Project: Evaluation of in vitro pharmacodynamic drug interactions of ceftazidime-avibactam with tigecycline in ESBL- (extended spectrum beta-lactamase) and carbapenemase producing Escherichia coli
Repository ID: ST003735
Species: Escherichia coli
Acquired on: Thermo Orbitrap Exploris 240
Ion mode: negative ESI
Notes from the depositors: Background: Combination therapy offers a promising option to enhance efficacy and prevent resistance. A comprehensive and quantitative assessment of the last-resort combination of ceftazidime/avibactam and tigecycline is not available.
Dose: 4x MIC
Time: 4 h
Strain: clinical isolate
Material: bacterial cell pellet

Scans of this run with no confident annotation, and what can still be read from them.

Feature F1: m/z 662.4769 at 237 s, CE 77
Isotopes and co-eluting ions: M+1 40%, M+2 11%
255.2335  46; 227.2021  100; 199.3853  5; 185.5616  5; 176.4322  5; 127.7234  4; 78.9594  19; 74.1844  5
Likely formula C35H70NO8P ([M-H]-, ion C35H69NO8P-). Class: Glycerophospholipids. Estimated probability 0.99.
Peaks: 78.9594 O3P- | 227.2021 C14H27O2- | 255.2335 C16H31O2-

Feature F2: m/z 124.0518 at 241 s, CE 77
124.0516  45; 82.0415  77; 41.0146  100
Likely formula C5H7N3O ([M-H]-, ion C5H6N3O-). Estimated probability 0.89.
Peaks: 82.0415 C3H4N3- (C2H2O lost) | 124.0516 C5H6N3O- precursor

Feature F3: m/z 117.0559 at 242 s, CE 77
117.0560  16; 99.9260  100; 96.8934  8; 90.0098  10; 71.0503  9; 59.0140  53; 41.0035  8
The ion is C5H9O3-. The spectrum may be mixed.

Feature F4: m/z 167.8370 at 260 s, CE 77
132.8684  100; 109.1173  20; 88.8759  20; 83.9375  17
Reads as inorganic or metal-containing ion. Estimated probability 0.65.

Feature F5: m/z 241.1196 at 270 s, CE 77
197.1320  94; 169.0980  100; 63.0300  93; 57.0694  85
Likely formula C11H18N2O4 ([M-H]-, ion C11H17N2O4-). The spectrum may be mixed.

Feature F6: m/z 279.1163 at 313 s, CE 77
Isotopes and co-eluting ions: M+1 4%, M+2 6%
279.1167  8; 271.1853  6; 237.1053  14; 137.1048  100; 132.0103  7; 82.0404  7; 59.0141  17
Mass differences fit C2H2O to 237.1053.

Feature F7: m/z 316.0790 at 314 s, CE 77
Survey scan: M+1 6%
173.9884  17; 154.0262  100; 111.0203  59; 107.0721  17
Ion formula probably C11H14N3O8-. Estimated probability 0.67.
Peaks: 111.0203 C4H3N2O2- | 154.0262 C5H4N3O3-

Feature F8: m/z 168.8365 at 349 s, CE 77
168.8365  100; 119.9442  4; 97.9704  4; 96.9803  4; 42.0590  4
Reads as inorganic or metal-containing ion. Estimated probability 0.65.
